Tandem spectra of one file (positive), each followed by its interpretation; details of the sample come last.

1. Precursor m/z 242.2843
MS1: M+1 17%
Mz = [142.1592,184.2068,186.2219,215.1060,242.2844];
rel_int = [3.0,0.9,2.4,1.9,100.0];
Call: [M]+ of C16H36N; a weak lead is Tetrabutylammonium, CCCC[N+](CCCC)(CCCC)CCCC or something close to it. Confidence 0.67. Eluted at 16.6 min.
Candidates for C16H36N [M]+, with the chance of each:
- Tetrabutylammonium, CCCC[N+](CCCC)(CCCC)CCCC: 0.37
- something else: 0.63
Assigned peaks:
- 242.2844: C16H36N+ precursor
- 186.2219: C12H28N+ (C4H8 lost)
- 184.2068: C12H26N+ (C4H10 lost)
- 142.1592: C9H20N+ (C7H16 lost)

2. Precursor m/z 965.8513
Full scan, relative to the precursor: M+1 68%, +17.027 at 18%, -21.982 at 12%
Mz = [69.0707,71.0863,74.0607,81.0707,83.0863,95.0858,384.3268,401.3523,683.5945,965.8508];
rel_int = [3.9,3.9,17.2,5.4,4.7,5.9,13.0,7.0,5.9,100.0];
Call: Best ion formula, uncertain: C61H114NaO6+. This scan alone may not settle the call. Eluted at 16.7 min.

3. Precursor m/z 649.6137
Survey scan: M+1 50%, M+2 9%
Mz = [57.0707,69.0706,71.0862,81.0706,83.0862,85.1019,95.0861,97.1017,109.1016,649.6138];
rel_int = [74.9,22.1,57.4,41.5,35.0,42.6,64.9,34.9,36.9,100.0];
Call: Best ion formula, uncertain: C42H81O4+. Eluted at 16.7 min.
Assigned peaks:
- 649.6138: C42H81O4+ precursor
- 109.1016: C8H13+
- 97.1017: C7H13+
- 95.0861: C7H11+
- 85.1019: C6H13+
- 83.0862: C6H11+
- 81.0706: C6H9+
- 71.0862: C5H11+
- 69.0706: C5H9+
- 57.0707: C4H9+

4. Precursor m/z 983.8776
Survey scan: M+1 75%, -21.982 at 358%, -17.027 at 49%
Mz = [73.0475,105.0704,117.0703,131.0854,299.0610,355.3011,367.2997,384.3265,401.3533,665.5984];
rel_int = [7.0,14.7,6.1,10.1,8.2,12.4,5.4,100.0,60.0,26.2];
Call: By mass alone: 131.0854 C10H11+, 117.0703 C9H9+, 105.0704 C8H9+. Eluted at 16.7 min.

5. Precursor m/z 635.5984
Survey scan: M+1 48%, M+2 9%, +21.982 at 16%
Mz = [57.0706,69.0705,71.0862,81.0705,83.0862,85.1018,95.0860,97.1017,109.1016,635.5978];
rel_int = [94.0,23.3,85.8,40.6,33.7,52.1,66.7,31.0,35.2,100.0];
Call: Best ion formula, uncertain: C41H79O4+. Likely class: Glycerolipids. Confidence 0.84. Eluted at 16.7 min.
Assigned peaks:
- 635.5978: C41H79O4+ precursor
- 109.1016: C8H13+
- 97.1017: C7H13+
- 95.0860: C7H11+
- 85.1018: C6H13+
- 83.0862: C6H11+
- 81.0705: C6H9+
- 71.0862: C5H11+
- 69.0705: C5H9+
- 57.0706: C4H9+

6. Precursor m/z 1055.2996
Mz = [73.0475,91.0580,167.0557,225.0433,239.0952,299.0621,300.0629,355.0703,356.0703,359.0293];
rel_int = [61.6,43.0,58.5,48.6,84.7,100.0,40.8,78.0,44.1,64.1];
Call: Unassigned. Eluted at 16.7 min.

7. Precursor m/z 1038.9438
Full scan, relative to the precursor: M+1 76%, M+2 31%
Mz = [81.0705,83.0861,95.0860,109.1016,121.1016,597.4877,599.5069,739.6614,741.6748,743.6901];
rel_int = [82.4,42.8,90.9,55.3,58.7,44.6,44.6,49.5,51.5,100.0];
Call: Ion formula C67H124NO6+; adduct and structure open. Confidence 0.99. Eluted at 16.8 min.
Assigned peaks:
- 739.6614: C49H87O4+
- 599.5069: C39H67O4+
- 597.4877: C39H65O4+
- 121.1016: C9H13+
- 109.1016: C8H13+
- 95.0860: C7H11+
- 83.0861: C6H11+
- 81.0705: C6H9+

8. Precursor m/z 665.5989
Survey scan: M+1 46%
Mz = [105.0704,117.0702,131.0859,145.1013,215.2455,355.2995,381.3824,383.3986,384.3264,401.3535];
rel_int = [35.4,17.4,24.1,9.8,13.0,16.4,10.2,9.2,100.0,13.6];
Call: Best ion formula, uncertain: C44H77N2O2+. Confidence 0.53. Eluted at 16.8 min.
Candidates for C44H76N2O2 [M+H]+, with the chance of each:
- CCCCCCCCC=CCCCCCCCC(=O)NCc1cccc(CNC(=O)CCCCCCCC=CCCCCCCCC)c1: 0.08
- CCCCCCCCC=CCCCCCCCC(=O)NCc1ccc(CNC(=O)CCCCCCCC=CCCCCCCCC)cc1: 0.05
- something else: 0.87
Assigned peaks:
- 401.3535: C26H45N2O+
- 384.3264: C26H42NO+
- 355.2995: C25H39O+
- 145.1013: C11H13+
- 131.0859: C10H11+
- 117.0702: C9H9+
- 105.0704: C8H9+

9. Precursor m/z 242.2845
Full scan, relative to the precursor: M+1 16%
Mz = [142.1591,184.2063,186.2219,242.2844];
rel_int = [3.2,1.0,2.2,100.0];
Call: [M]+ of C16H36N; probably Tetrabutylammonium, CCCC[N+](CCCC)(CCCC)CCCC or a near isomer. Confidence 0.88. Eluted at 16.8 min.
Candidates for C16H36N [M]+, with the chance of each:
- Tetrabutylammonium, CCCC[N+](CCCC)(CCCC)CCCC: 0.48
- something else: 0.52
Assigned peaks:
- 242.2844: C16H36N+ precursor
- 186.2219: C12H28N+ (C4H8 lost)
- 184.2063: C12H26N+ (C4H10 lost)
- 142.1591: C9H20N+ (C7H16 lost)

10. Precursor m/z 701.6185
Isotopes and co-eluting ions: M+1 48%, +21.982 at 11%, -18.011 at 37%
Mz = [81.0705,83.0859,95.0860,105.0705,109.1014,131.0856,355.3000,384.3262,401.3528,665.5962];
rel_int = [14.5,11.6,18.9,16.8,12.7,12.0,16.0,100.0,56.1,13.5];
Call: By mass alone: 131.0856 C10H11+, 109.1014 C8H13+, 105.0705 C8H9+, 95.0860 C7H11+, 83.0859 C6H11+, 81.0705 C6H9+. Tentative formulas, best first: C44H81N2O4+, score 0.39. Eluted at 16.9 min.

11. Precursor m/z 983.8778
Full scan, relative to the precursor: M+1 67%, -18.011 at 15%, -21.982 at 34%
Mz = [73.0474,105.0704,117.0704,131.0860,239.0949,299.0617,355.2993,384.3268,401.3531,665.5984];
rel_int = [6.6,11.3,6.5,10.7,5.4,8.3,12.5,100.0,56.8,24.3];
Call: By mass alone: 131.0860 C10H11+, 117.0704 C9H9+, 105.0704 C8H9+. Eluted at 16.9 min.

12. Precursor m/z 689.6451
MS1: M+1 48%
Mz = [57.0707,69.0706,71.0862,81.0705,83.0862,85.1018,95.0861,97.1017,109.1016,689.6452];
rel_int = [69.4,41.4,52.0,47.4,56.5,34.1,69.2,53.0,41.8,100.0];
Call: Best ion formula, uncertain: C45H85O4+. Confidence 0.86. Eluted at 16.9 min.
Assigned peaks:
- 689.6452: C45H85O4+ precursor
- 109.1016: C8H13+
- 97.1017: C7H13+
- 95.0861: C7H11+
- 85.1018: C6H13+
- 83.0862: C6H11+
- 81.0705: C6H9+
- 71.0862: C5H11+
- 69.0706: C5H9+
- 57.0707: C4H9+

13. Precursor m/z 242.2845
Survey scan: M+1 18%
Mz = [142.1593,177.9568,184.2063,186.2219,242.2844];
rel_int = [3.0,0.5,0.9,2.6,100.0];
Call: [M]+ of C16H36N; probably Tetrabutylammonium, CCCC[N+](CCCC)(CCCC)CCCC or a near isomer. Confidence 0.88. Eluted at 17.0 min.
Candidates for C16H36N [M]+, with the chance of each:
- Tetrabutylammonium, CCCC[N+](CCCC)(CCCC)CCCC: 0.48
- something else: 0.52
Assigned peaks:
- 242.2844: C16H36N+ precursor
- 186.2219: C12H28N+ (C4H8 lost)
- 184.2063: C12H26N+ (C4H10 lost)
- 142.1593: C9H20N+ (C7H16 lost)

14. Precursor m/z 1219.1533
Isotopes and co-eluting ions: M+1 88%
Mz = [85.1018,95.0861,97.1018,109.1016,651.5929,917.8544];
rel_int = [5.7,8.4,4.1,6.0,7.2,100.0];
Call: Best ion formula, uncertain: C77H152NO8+. Confidence 0.65. Eluted at 17.0 min.
Candidates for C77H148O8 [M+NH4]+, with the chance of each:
- CCCCCCCCCCCCCCCCCC(=O)OCC(COC(=O)CCCCCCCCCCCCCCCCC)(COC(=O)CCCCCCCCCCCCCCCCC)COC(=O)CCCCCCCCCCCCCCCCC: 0.38
- CC(C)CCCCCCCCCCCCCCC(=O)OCC(COC(=O)CCCCCCCCCCCCCCC(C)C)(COC(=O)CCCCCCCCCCCCCCC(C)C)COC(=O)CCCCCCCCCCCCCCC(C)C: 0.10
- CCCCCCCCCCCCCCCC(C)C(=O)OCC(COC(=O)C(C)CCCCCCCCCCCCCCC)(COC(=O)C(C)CCCCCCCCCCCCCCC)COC(=O)C(C)CCCCCCCCCCCCCCC: 0.03
- something else: 0.49
Assigned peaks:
- 917.8544: C59H113O6+
- 109.1016: C8H13+
- 97.1018: C7H13+
- 95.0861: C7H11+
- 85.1018: C6H13+

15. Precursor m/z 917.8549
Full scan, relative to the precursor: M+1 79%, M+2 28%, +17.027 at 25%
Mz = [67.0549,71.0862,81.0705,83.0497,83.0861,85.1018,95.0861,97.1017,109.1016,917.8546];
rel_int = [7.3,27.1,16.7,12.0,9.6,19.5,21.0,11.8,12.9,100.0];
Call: Best ion formula, uncertain: C59H113O6+. Eluted at 17.0 min.
Assigned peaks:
- 917.8546: C59H113O6+ precursor
- 109.1016: C8H13+
- 97.1017: C7H13+
- 95.0861: C7H11+
- 85.1018: C6H13+
- 83.0861: C6H11+
- 83.0497: C5H7O+
- 81.0705: C6H9+
- 71.0862: C5H11+
- 67.0549: C5H7+

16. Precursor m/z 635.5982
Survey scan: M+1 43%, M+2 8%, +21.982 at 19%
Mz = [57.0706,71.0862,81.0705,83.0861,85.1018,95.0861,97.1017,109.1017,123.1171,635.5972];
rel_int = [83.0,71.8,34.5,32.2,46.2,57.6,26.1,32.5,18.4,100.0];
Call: Best ion formula, uncertain: C41H79O4+. Confidence 0.84. Eluted at 17.0 min.
Assigned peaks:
- 635.5972: C41H79O4+ precursor
- 123.1171: C9H15+
- 109.1017: C8H13+
- 97.1017: C7H13+
- 95.0861: C7H11+
- 85.1018: C6H13+
- 83.0861: C6H11+
- 81.0705: C6H9+
- 71.0862: C5H11+
- 57.0706: C4H9+

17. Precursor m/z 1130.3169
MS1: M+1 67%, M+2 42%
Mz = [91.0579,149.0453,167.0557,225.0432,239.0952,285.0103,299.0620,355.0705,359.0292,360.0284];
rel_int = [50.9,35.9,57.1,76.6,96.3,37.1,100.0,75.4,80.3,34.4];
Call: By mass alone: 149.0453 C5H9O5+. Eluted at 17.1 min.

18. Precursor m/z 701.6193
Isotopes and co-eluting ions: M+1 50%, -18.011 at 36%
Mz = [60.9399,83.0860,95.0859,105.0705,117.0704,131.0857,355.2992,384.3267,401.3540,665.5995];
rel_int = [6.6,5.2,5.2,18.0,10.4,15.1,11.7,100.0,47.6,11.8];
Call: Best ion formula, uncertain: C44H81N2O4+. Confidence 0.67. Eluted at 17.1 min.
Candidates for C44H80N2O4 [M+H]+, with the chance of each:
- CCCCCCC(O)CCCCCCCCCCC(=O)NCc1cccc(CNC(=O)CCCCCCCCCCC(O)CCCCCC)c1: 0.33
- something else: 0.67
Assigned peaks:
- 665.5995: C44H77N2O2+ (2 H2O lost)
- 401.3540: C26H45N2O+
- 384.3267: C26H42NO+
- 131.0857: C10H11+
- 117.0704: C9H9+
- 105.0705: C8H9+
- 95.0859: C7H11+
- 83.0860: C6H11+

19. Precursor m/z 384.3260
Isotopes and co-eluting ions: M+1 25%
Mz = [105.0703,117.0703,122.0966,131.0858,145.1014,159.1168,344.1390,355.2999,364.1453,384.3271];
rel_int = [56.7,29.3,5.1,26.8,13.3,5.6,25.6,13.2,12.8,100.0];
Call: Best ion formula, uncertain: C26H42NO+. Confidence 0.76. Eluted at 17.1 min.
Assigned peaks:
- 384.3271: C26H42NO+ precursor
- 355.2999: C25H39O+ (CH3N lost)
- 159.1168: C12H15+
- 145.1014: C11H13+
- 131.0858: C10H11+
- 122.0966: C8H12N+
- 117.0703: C9H9+
- 105.0703: C8H9+

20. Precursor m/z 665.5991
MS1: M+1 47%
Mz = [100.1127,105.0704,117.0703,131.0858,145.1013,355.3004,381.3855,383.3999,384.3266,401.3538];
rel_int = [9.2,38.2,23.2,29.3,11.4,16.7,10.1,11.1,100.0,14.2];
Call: Best ion formula, uncertain: C44H77N2O2+. Confidence 0.53. Eluted at 17.2 min.
Candidates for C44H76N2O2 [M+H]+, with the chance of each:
- CCCCCCCCC=CCCCCCCCC(=O)NCc1cccc(CNC(=O)CCCCCCCC=CCCCCCCCC)c1: 0.08
- CCCCCCCCC=CCCCCCCCC(=O)NCc1ccc(CNC(=O)CCCCCCCC=CCCCCCCCC)cc1: 0.05
- something else: 0.87
Assigned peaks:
- 401.3538: C26H45N2O+
- 384.3266: C26H42NO+
- 383.3999: C24H51N2O+
- 381.3855: C24H49N2O+
- 355.3004: C25H39O+
- 145.1013: C11H13+
- 131.0858: C10H11+
- 117.0703: C9H9+
- 105.0704: C8H9+
- 100.1127: C6H14N+

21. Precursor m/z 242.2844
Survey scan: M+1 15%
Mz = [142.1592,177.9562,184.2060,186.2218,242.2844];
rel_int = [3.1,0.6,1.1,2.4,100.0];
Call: [M]+ of C16H36N; probably Tetrabutylammonium, CCCC[N+](CCCC)(CCCC)CCCC or a near isomer. Confidence 0.88. Eluted at 17.2 min.
Candidates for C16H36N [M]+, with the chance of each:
- Tetrabutylammonium, CCCC[N+](CCCC)(CCCC)CCCC: 0.48
- something else: 0.52
Assigned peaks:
- 242.2844: C16H36N+ precursor
- 186.2218: C12H28N+ (C4H8 lost)
- 184.2060: C12H26N+ (C4H10 lost)
- 142.1592: C9H20N+ (C7H16 lost)

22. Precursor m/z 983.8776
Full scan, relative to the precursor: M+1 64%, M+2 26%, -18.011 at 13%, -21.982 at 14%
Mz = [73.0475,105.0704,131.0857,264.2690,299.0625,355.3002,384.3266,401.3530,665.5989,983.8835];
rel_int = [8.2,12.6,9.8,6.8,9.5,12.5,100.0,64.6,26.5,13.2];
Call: By mass alone: 131.0857 C10H11+, 105.0704 C8H9+. Eluted at 17.3 min.

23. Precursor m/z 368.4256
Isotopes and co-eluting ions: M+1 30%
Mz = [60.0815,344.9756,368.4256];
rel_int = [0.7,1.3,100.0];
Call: Best ion formula, uncertain: C25H54N+. Eluted at 17.3 min.

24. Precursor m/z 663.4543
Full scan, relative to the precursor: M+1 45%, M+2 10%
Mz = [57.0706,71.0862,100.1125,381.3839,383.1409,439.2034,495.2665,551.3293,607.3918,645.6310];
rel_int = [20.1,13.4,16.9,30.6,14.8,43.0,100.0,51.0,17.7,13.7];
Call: Best ion formula, uncertain: C42H64O4P+. This scan alone may not settle the call. Confidence 0.73. Eluted at 17.4 min.
Candidates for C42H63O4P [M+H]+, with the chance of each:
- Tris(2,4-di-tert-butylphenyl)phosphate, CC(C)(C)c1ccc(OP(=O)(Oc2ccc(C(C)(C)C)cc2C(C)(C)C)Oc2ccc(C(C)(C)C)cc2C(C)(C)C)c(C(C)(C)C)c1: 0.25
- tris(3,5-ditert-butylphenyl) phosphate, CC(C)(C)c1cc(OP(=O)(Oc2cc(C(C)(C)C)cc(C(C)(C)C)c2)Oc2cc(C(C)(C)C)cc(C(C)(C)C)c2)cc(C(C)(C)C)c1: 0.05
- tris(3,4-ditert-butylphenyl) phosphate, CC(C)(C)c1ccc(OP(=O)(Oc2ccc(C(C)(C)C)c(C(C)(C)C)c2)Oc2ccc(C(C)(C)C)c(C(C)(C)C)c2)cc1C(C)(C)C: 0.03
- something else: 0.67
Assigned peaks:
- 607.3918: C38H56O4P+ (C4H8 lost)
- 551.3293: C34H48O4P+ (C8H16 lost)
- 495.2665: C30H40O4P+ (C12H24 lost)
- 439.2034: C26H32O4P+
- 383.1409: C22H24O4P+
- 71.0862: C5H11+
- 57.0706: C4H9+

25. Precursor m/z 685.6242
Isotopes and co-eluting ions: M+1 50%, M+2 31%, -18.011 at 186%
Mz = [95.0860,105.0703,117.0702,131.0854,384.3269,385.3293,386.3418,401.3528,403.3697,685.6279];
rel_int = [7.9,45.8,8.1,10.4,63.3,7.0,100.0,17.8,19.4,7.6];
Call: Best ion formula, uncertain: C44H81N2O3+. Confidence 0.67. Eluted at 17.4 min.
Candidates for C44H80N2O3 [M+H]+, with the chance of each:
- CCCCCCCCCCCCCCCCCC(=O)NCc1cccc(CNC(=O)CCCCCCCCCCC(O)CCCCCC)c1: 0.15
- CCCCCCCCCCCCCCCCCC(=O)NCc1ccc(CNC(=O)CCCCCCCCCCC(O)CCCCCC)cc1 (in silico): 0.04
- something else: 0.81
Assigned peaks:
- 685.6279: C44H81N2O3+ precursor
- 403.3697: C26H47N2O+
- 401.3528: C26H45N2O+
- 386.3418: C26H44NO+
- 384.3269: C26H42NO+
- 131.0854: C10H11+
- 117.0702: C9H9+
- 105.0703: C8H9+
- 95.0860: C7H11+

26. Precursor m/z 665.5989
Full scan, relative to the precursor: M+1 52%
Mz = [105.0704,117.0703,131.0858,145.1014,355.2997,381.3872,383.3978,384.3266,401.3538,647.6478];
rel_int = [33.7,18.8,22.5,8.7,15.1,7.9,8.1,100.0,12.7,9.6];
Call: Best ion formula, uncertain: C44H77N2O2+. Confidence 0.53. Eluted at 17.4 min.
Candidates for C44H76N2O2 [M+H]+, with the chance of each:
- CCCCCCCCC=CCCCCCCCC(=O)NCc1cccc(CNC(=O)CCCCCCCC=CCCCCCCCC)c1: 0.08
- CCCCCCCCC=CCCCCCCCC(=O)NCc1ccc(CNC(=O)CCCCCCCC=CCCCCCCCC)cc1: 0.05
- something else: 0.87
Assigned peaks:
- 401.3538: C26H45N2O+
- 384.3266: C26H42NO+
- 355.2997: C25H39O+
- 145.1014: C11H13+
- 131.0858: C10H11+
- 117.0703: C9H9+
- 105.0704: C8H9+

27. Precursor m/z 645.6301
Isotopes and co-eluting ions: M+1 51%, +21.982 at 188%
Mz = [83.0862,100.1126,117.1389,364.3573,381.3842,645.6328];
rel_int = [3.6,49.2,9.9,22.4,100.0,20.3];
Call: [M+H]+ of C42H80N2O2; a weak lead is N-[6-[[(Z)-octadec-9-enoyl]amino]hexyl]octadec-9-enamide, CCCCCCCCC=CCCCCCCCC(=O)NCCCCCCNC(=O)CCCCCCCC=CCCCCCCCC or something close to it. Confidence 0.53. Eluted at 17.5 min.
Candidates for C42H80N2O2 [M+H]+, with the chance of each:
- N-[6-[[(Z)-octadec-9-enoyl]amino]hexyl]octadec-9-enamide, CCCCCCCCC=CCCCCCCCC(=O)NCCCCCCNC(=O)CCCCCCCC=CCCCCCCCC: 0.44
- something else: 0.56
Assigned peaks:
- 645.6328: C42H81N2O2+ precursor
- 381.3842: C24H49N2O+
- 117.1389: C6H17N2+
- 100.1126: C6H14N+

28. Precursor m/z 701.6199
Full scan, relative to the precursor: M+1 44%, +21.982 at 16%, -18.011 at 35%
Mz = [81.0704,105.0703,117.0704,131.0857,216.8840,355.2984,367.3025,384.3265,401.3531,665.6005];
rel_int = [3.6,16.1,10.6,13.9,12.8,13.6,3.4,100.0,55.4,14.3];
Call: Best ion formula, uncertain: C44H81N2O4+. Confidence 0.67. Eluted at 17.5 min.
Candidates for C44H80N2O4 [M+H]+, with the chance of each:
- CCCCCCC(O)CCCCCCCCCCC(=O)NCc1cccc(CNC(=O)CCCCCCCCCCC(O)CCCCCC)c1: 0.33
- something else: 0.67
Assigned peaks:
- 665.6005: C44H77N2O2+ (2 H2O lost)
- 401.3531: C26H45N2O+
- 384.3265: C26H42NO+
- 355.2984: C20H39N2O3+
- 131.0857: C10H11+
- 117.0704: C9H9+
- 105.0703: C8H9+

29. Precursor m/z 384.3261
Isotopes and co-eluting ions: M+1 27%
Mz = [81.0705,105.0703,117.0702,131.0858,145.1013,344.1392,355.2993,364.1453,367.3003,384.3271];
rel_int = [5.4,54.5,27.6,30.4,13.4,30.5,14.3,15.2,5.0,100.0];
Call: Best ion formula, uncertain: C26H42NO+. Confidence 0.76. Eluted at 17.5 min.
Assigned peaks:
- 384.3271: C26H42NO+ precursor
- 367.3003: C26H39O+ (NH3 lost)
- 145.1013: C11H13+
- 131.0858: C10H11+
- 117.0702: C9H9+
- 105.0703: C8H9+
- 81.0705: C6H9+

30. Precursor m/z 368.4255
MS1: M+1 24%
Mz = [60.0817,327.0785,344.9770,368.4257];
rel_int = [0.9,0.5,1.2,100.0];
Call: Best ion formula, uncertain: C25H54N+. This scan alone may not settle the call. Eluted at 17.5 min.

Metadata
Sample origin: Danio rerio
Acquired on: Thermo Q Exactive HF-X Orbitrap
Time: 4 weeks
Method: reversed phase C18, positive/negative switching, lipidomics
Material: muscle
Genotype: wild type
Sample: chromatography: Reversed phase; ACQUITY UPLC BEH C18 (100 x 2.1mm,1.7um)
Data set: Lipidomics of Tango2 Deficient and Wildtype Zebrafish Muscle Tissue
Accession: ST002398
